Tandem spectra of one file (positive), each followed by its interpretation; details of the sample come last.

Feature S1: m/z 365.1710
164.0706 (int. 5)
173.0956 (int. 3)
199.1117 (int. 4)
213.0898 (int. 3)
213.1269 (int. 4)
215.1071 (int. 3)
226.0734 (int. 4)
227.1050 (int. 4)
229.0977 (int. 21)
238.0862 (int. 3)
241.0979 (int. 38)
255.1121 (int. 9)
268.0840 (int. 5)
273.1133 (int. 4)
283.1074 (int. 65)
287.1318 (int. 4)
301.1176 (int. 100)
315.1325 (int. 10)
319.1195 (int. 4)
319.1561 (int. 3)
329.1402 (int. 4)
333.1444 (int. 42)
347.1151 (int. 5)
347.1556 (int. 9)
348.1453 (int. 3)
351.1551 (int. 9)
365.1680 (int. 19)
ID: C18H25N2O6+; most likely C18H24N2O6 as [M+H]+. No structure assigned. Eluted at 4.3 min.
Peaks:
- 164.0706 C9H10NO2+
- 229.0977 C13H13N2O2+
- 255.1121 C15H15N2O2+
- 283.1074 C16H15N2O3+
- 301.1176 C16H17N2O4+
- 333.1444 C17H21N2O5+
- 351.1551 C17H23N2O6+
- 365.1680 C18H25N2O6+ (precursor)

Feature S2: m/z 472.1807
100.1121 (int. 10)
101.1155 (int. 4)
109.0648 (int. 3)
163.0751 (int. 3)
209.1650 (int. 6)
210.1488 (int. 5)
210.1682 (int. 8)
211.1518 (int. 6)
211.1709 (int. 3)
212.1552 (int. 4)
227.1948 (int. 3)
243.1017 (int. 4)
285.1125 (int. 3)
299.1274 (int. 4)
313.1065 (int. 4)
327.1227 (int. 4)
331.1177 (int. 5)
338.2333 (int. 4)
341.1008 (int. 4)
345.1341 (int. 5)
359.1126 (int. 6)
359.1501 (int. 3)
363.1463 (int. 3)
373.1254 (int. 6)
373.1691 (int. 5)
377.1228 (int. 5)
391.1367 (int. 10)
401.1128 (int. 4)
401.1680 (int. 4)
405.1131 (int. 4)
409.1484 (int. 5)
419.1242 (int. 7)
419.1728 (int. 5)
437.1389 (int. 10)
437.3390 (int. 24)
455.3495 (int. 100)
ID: C21H30NO11+; most likely C21H26O11 as [M+NH4]+. No structure assigned. Much of the strong signal is not assigned to this ion. Eluted at 4.7 min.

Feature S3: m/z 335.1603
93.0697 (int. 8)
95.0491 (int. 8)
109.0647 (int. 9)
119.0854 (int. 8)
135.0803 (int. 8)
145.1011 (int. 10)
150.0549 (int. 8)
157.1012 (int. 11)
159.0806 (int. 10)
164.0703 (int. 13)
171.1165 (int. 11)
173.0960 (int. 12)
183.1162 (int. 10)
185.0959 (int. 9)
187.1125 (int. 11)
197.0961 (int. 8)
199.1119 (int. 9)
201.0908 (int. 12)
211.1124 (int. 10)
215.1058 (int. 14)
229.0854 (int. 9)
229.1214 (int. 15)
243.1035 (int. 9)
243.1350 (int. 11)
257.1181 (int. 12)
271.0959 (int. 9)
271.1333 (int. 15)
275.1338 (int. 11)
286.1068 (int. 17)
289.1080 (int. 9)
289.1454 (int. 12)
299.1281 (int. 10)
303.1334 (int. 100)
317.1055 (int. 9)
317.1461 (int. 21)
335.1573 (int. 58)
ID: Probably not a sample metabolite as such: calcium adduct ion, CaC17H29NOS+. Eluted at 4.5 min.

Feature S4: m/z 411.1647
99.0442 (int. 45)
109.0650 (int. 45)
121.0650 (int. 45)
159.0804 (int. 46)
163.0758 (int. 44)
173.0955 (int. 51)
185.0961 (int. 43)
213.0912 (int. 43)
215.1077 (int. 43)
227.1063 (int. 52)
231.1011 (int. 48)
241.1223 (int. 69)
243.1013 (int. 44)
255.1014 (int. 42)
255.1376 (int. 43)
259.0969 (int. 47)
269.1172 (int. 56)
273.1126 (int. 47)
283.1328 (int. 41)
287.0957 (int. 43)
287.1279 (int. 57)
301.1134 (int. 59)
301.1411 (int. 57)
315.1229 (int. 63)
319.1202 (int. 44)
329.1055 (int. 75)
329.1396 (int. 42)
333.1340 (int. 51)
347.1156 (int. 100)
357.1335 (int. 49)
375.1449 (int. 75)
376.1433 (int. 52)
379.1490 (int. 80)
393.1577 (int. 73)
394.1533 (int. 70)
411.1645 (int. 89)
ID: C20H27O9+; most likely C20H26O9 as [M+H]+. No structure assigned. Eluted at 4.7 min.
Peaks:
- 99.0442 C5H7O2+
- 109.0650 C7H9O+
- 121.0650 C8H9O+
- 159.0804 C11H11O+
- 163.0758 C10H11O2+
- 173.0955 C12H13O+
- 185.0961 C13H13O+
- 213.0912 C14H13O2+
- 227.1063 C15H15O2+
- 231.1011 C14H15O3+
- 241.1223 C16H17O2+
- 243.1013 C15H15O3+
- 255.1376 C17H19O2+
- 259.0969 C15H15O4+
- 269.1172 C17H17O3+
- 273.1126 C16H17O4+
- 283.1328 C18H19O3+
- 287.1279 C17H19O4+
- 315.1229 C18H19O5+
- 329.1396 C19H21O5+
- 333.1340 C18H21O6+
- 357.1335 C20H21O6+
- 375.1449 C20H23O7+
- 411.1645 C20H27O9+ (precursor)

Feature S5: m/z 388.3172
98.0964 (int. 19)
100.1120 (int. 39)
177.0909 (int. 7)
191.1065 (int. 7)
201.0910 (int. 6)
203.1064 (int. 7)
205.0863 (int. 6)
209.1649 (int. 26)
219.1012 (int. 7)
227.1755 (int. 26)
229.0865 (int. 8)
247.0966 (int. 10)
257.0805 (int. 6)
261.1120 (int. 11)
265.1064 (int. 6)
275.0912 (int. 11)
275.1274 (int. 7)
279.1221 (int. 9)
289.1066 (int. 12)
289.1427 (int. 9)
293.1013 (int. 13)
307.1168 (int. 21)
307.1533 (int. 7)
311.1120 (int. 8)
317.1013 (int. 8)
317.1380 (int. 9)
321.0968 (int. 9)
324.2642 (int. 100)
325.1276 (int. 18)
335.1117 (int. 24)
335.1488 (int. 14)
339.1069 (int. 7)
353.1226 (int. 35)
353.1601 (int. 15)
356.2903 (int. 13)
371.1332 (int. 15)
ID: Losses from the precursor: CH4O to 356.2903. Low-mass fragments fit 100.1120 C6H14N+, 98.0964 C6H12N+. Eluted at 4.3 min.

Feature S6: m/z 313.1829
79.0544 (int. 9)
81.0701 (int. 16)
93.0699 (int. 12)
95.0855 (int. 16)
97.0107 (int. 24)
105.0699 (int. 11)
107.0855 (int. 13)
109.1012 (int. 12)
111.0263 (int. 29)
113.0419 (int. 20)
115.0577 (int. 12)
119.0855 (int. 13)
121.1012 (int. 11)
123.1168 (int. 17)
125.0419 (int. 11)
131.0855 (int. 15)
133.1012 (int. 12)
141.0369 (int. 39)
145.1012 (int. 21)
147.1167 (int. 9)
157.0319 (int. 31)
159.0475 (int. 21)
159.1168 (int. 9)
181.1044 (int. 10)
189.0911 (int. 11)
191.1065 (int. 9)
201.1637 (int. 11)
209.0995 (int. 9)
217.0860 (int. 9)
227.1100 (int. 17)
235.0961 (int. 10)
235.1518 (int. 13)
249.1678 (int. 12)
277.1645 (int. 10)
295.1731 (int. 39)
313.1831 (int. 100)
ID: Best ion formula, uncertain: C17H29O3S+. This scan alone may not settle the call. Eluted at 4.5 min.
Peaks:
- 79.0544 C6H7+
- 81.0701 C6H9+
- 93.0699 C7H9+
- 95.0855 C7H11+
- 97.0107 C5H5S+
- 105.0699 C8H9+
- 107.0855 C8H11+
- 109.1012 C8H13+
- 111.0263 C6H7S+
- 113.0419 C6H9S+
- 115.0577 C6H11S+
- 119.0855 C9H11+
- 121.1012 C9H13+
- 123.1168 C9H15+
- 125.0419 C7H9S+
- 131.0855 C10H11+
- 141.0369 C7H9OS+
- 147.1167 C11H15+
- 157.0319 C7H9O2S+
- 159.0475 C7H11O2S+
- 159.1168 C12H15+
- 181.1044 C11H17S+
- 191.1065 C12H15O2+
- 201.1637 C15H21+
- 209.0995 C12H17OS+
- 227.1100 C12H19O2S+
- 235.1518 C15H23S+
- 249.1678 C16H25S+
- 295.1731 C17H27O2S+
- 313.1831 C17H29O3S+ (precursor)

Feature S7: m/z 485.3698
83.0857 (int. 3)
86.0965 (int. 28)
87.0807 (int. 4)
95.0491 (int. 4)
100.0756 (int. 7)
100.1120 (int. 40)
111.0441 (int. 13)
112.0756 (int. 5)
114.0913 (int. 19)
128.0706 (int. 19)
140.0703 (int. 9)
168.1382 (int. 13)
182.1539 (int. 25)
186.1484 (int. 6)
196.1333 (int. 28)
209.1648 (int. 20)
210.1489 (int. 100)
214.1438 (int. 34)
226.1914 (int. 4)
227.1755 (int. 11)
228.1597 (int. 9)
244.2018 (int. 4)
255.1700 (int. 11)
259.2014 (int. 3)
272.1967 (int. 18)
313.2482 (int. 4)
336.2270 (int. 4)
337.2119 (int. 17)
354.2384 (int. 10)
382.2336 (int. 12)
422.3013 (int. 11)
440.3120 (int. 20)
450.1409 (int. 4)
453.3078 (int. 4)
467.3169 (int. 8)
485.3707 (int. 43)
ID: C25H49N4O5+; most likely C25H48N4O5 as [M+H]+. No structure assigned. Eluted at 4.6 min.
Peaks:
- 86.0965 C5H12N+
- 87.0807 C5H11O+
- 95.0491 C6H7O+
- 100.0756 C5H10NO+
- 100.1120 C6H14N+
- 111.0441 C6H7O2+
- 112.0756 C6H10NO+
- 114.0913 C6H12NO+
- 128.0706 C6H10NO2+
- 140.0703 C7H10NO2+
- 168.1382 C10H18NO+
- 182.1539 C11H20NO+
- 186.1484 C10H20NO2+
- 196.1333 C11H18NO2+
- 209.1648 C12H21N2O+
- 210.1489 C12H20NO2+
- 214.1438 C11H20NO3+
- 227.1755 C12H23N2O2+
- 228.1597 C12H22NO3+
- 255.1700 C13H23N2O3+
- 272.1967 C13H26N3O3+
- 354.2384 C18H32N3O4+
- 422.3013 C23H40N3O4+
- 440.3120 C23H42N3O5+
- 485.3707 C25H49N4O5+ (precursor)

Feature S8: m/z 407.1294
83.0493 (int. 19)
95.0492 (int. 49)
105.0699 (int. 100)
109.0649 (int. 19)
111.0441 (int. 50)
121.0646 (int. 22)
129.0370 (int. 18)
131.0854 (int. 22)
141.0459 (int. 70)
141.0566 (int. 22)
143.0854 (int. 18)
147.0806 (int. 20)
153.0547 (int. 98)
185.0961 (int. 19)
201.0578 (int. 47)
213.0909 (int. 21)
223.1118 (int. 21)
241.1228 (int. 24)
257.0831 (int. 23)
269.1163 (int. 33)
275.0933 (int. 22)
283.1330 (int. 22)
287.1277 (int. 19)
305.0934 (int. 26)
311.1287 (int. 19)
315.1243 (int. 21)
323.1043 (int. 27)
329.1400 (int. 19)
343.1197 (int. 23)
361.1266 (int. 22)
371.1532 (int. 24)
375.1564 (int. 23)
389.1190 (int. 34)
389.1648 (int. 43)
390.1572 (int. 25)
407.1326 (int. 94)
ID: C18H24NaO9+; most likely C18H24O9 as [M+Na]+. No structure assigned. Another ion of the same compound would help confirm this. Eluted at 4.6 min.
Peaks:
- 83.0493 C5H7O+
- 95.0492 C6H7O+
- 105.0699 C8H9+
- 109.0649 C7H9O+
- 111.0441 C6H7O2+
- 121.0646 C8H9O+
- 131.0854 C10H11+
- 143.0854 C11H11+
- 147.0806 C10H11O+
- 153.0547 C8H9O3+
- 185.0961 C13H13O+
- 213.0909 C14H13O2+
- 223.1118 C16H15O+
- 241.1228 C16H17O2+
- 269.1163 C17H17O3+
- 287.1277 C17H19O4+
- 361.1266 C17H22NaO7+
- 407.1326 C18H24NaO9+ (precursor)

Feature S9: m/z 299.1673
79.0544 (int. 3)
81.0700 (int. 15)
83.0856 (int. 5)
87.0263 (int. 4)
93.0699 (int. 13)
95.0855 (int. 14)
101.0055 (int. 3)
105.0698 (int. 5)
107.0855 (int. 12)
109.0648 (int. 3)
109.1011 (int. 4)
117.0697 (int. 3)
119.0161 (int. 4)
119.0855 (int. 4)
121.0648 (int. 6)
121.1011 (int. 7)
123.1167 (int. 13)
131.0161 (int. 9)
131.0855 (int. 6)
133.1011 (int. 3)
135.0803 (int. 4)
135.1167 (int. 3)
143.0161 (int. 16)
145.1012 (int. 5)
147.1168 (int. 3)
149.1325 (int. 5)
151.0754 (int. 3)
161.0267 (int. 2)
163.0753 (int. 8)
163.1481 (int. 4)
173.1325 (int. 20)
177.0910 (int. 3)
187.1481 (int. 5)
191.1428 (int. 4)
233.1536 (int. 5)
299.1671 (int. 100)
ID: Best ion formula, uncertain: C16H27O3S+. Eluted at 4.6 min.
Peaks:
- 79.0544 C6H7+
- 81.0700 C6H9+
- 83.0856 C6H11+
- 87.0263 C4H7S+
- 93.0699 C7H9+
- 95.0855 C7H11+
- 101.0055 C4H5OS+
- 105.0698 C8H9+
- 107.0855 C8H11+
- 109.0648 C7H9O+
- 109.1011 C8H13+
- 117.0697 C9H9+
- 119.0161 C4H7O2S+
- 119.0855 C9H11+
- 121.0648 C8H9O+
- 121.1011 C9H13+
- 123.1167 C9H15+
- 131.0161 C5H7O2S+
- 131.0855 C10H11+
- 135.0803 C9H11O+
- 135.1167 C10H15+
- 143.0161 C6H7O2S+
- 147.1168 C11H15+
- 149.1325 C11H17+
- 151.0754 C9H11O2+
- 161.0267 C6H9O3S+
- 163.0753 C10H11O2+
- 163.1481 C12H19+
- 173.1325 C13H17+
- 177.0910 C11H13O2+
- 187.1481 C14H19+
- 191.1428 C13H19O+
- 233.1536 C15H21O2+
- 299.1671 C16H27O3S+ (precursor)

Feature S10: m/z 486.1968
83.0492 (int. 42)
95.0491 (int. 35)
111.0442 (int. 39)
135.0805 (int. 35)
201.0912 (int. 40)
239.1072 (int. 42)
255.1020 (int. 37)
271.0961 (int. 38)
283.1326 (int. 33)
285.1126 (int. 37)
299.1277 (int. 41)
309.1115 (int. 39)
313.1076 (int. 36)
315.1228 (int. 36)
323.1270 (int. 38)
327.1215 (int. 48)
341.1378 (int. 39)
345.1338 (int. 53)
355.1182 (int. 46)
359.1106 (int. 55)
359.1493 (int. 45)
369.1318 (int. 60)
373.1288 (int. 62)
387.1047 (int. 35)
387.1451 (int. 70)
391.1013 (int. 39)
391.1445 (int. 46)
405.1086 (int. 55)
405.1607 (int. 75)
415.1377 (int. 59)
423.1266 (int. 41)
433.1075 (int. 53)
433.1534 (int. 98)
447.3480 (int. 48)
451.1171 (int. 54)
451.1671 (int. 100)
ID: C22H32NO11+; most likely C22H28O11 as [M+NH4]+. No structure assigned. Eluted at 4.3 min.
Peaks:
- 83.0492 C5H7O+
- 95.0491 C6H7O+
- 111.0442 C6H7O2+
- 135.0805 C9H11O+
- 201.0912 C13H13O2+
- 239.1072 C16H15O2+
- 255.1020 C16H15O3+
- 309.1115 C19H17O4+
- 323.1270 C20H19O4+
- 327.1215 C19H19O5+
- 341.1378 C20H21O5+
- 345.1338 C19H21O6+
- 355.1182 C20H19O6+
- 359.1493 C20H23O6+
- 369.1318 C21H21O6+
- 373.1288 C20H21O7+
- 387.1451 C21H23O7+
- 391.1013 C19H19O9+
- 415.1377 C22H23O8+

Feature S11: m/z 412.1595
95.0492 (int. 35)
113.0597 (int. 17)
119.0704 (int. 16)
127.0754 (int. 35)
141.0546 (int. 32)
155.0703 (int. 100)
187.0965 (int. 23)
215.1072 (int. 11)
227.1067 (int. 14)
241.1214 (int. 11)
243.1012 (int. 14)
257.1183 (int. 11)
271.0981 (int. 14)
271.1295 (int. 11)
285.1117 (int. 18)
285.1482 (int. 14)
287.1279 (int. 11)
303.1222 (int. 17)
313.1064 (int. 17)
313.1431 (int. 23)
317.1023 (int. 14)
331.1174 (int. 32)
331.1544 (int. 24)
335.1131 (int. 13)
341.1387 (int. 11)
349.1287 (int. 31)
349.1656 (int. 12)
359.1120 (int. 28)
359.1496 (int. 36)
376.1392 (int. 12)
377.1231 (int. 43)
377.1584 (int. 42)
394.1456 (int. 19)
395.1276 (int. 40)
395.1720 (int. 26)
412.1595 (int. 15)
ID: C19H26NO9+; most likely C19H22O9 as [M+NH4]+. No structure assigned. Eluted at 4.3 min.
Peaks:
- 95.0492 C6H7O+
- 113.0597 C6H9O2+
- 119.0704 C5H11O3+
- 127.0754 C7H11O2+
- 141.0546 C7H9O3+
- 155.0703 C8H11O3+
- 187.0965 C9H15O4+
- 215.1072 C14H15O2+
- 227.1067 C15H15O2+
- 241.1214 C16H17O2+
- 243.1012 C15H15O3+
- 257.1183 C16H17O3+
- 285.1117 C17H17O4+
- 285.1482 C18H21O3+
- 287.1279 C17H19O4+
- 303.1222 C17H19O5+
- 313.1064 C18H17O5+
- 317.1023 C17H17O6+
- 331.1174 C18H19O6+
- 335.1131 C17H19O7+
- 349.1287 C18H21O7+
- 359.1120 C19H19O7+
- 376.1392 C19H22NO7+
- 377.1231 C19H21O8+
- 412.1595 C19H26NO9+ (precursor)

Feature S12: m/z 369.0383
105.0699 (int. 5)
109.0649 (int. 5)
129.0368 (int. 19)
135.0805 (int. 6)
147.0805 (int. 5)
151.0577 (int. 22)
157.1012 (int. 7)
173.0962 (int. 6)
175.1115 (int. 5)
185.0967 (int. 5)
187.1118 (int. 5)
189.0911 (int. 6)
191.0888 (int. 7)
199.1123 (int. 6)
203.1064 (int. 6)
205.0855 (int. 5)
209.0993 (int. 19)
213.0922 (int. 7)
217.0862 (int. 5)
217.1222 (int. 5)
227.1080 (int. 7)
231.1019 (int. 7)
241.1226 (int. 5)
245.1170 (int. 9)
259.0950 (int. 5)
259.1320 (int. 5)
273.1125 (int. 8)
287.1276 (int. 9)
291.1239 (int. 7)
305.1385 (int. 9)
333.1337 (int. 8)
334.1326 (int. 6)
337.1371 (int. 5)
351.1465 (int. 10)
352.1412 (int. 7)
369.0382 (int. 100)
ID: Low-mass fragments fit 157.1012 C12H13+, 135.0805 C9H11O+, 109.0649 C7H9O+, 105.0699 C8H9+. Formula candidates: C16H18O4PS2+ 0.30. Eluted at 4.5 min.

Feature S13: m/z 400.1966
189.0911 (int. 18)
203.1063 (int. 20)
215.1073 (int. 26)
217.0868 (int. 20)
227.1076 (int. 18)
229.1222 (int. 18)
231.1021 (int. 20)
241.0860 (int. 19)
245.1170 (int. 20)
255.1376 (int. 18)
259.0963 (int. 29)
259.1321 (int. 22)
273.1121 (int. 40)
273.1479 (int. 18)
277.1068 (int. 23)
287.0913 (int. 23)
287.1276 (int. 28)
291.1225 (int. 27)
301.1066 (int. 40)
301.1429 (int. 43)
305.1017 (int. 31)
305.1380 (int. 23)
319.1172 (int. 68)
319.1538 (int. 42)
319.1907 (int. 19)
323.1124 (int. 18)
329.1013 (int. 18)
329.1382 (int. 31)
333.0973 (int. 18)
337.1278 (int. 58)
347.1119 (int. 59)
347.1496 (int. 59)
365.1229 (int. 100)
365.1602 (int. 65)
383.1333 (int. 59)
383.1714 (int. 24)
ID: C19H30NO8+; most likely C19H26O8 as [M+NH4]+. No structure assigned. Eluted at 4.5 min.
Peaks:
- 189.0911 C12H13O2+
- 203.1063 C13H15O2+
- 215.1073 C14H15O2+
- 217.0868 C13H13O3+
- 255.1376 C17H19O2+
- 259.1321 C16H19O3+
- 273.1121 C16H17O4+
- 273.1479 C17H21O3+
- 287.0913 C16H15O5+
- 287.1276 C17H19O4+
- 291.1225 C16H19O5+
- 301.1066 C17H17O5+
- 301.1429 C18H21O4+
- 305.1017 C16H17O6+
- 305.1380 C17H21O5+
- 319.1172 C17H19O6+
- 319.1538 C18H23O5+
- 323.1124 C16H19O7+
- 329.1382 C19H21O5+
- 337.1278 C17H21O7+
- 347.1496 C19H23O6+
- 365.1602 C19H25O7+
- 383.1714 C19H27O8+

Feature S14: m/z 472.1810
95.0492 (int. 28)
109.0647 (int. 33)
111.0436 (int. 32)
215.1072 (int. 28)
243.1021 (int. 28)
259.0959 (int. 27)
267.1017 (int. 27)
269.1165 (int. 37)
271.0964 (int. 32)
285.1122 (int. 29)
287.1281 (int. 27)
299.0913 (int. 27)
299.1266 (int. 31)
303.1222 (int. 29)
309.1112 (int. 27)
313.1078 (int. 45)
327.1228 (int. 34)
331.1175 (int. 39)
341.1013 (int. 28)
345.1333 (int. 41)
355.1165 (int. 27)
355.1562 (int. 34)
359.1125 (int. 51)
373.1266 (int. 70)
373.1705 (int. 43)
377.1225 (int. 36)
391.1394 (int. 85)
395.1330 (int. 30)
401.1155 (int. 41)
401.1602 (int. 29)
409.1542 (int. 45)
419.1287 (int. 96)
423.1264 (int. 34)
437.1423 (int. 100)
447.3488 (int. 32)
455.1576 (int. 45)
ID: The ion is C21H30NO11+. Eluted at 4.3 min.
Peaks:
- 95.0492 C6H7O+
- 109.0647 C7H9O+
- 111.0436 C6H7O2+
- 215.1072 C14H15O2+
- 243.1021 C15H15O3+
- 259.0959 C15H15O4+
- 287.1281 C17H19O4+
- 299.1266 C18H19O4+
- 303.1222 C17H19O5+
- 309.1112 C19H17O4+
- 313.1078 C18H17O5+
- 327.1228 C19H19O5+
- 331.1175 C18H19O6+
- 341.1013 C19H17O6+
- 345.1333 C19H21O6+
- 355.1165 C20H19O6+
- 359.1125 C19H19O7+
- 373.1266 C20H21O7+
- 377.1225 C19H21O8+
- 391.1394 C20H23O8+
- 395.1330 C19H23O9+

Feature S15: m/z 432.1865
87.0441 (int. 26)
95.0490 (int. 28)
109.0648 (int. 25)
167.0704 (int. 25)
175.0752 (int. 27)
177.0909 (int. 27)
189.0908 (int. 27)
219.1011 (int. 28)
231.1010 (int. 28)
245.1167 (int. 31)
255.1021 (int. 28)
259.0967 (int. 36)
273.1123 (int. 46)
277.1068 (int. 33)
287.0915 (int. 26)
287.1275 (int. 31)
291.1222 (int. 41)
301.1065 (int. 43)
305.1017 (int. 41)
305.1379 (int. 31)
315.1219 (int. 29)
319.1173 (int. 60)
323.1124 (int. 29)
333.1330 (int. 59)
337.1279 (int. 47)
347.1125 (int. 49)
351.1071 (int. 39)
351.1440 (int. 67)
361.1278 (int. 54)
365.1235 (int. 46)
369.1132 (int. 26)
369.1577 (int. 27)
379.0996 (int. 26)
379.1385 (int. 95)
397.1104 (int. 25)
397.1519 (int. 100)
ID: C19H30NO10+; most likely C19H26O10 as [M+NH4]+. No structure assigned. Eluted at 4.5 min.
Peaks:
- 87.0441 C4H7O2+
- 95.0490 C6H7O+
- 109.0648 C7H9O+
- 167.0704 C9H11O3+
- 175.0752 C11H11O2+
- 177.0909 C11H13O2+
- 189.0908 C12H13O2+
- 219.1011 C13H15O3+
- 231.1010 C14H15O3+
- 255.1021 C16H15O3+
- 273.1123 C16H17O4+
- 287.0915 C16H15O5+
- 287.1275 C17H19O4+
- 291.1222 C16H19O5+
- 301.1065 C17H17O5+
- 305.1017 C16H17O6+
- 305.1379 C17H21O5+
- 315.1219 C18H19O5+
- 319.1173 C17H19O6+
- 323.1124 C16H19O7+
- 333.1330 C18H21O6+
- 337.1279 C17H21O7+
- 347.1125 C18H19O7+
- 351.1071 C17H19O8+
- 351.1440 C18H23O7+
- 361.1278 C19H21O7+
- 365.1235 C18H21O8+
- 379.1385 C19H23O8+

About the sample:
Source given for the study: environmental samples
Mass spectrometer: Q Exactive
Study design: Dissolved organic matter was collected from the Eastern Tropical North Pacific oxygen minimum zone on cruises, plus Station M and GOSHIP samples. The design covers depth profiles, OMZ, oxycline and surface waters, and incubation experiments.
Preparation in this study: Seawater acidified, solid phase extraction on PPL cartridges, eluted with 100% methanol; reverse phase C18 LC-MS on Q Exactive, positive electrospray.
This injection: extract: solid phase extraction (PPL), methanol; method: C18 reverse phase, Q Exactive, positive ESI; material: dissolved organic matter from seawater (PPL extract)
Data set: Lab ETNP 2017 and 2018
Tags: DOM, marine metabolomes
Repository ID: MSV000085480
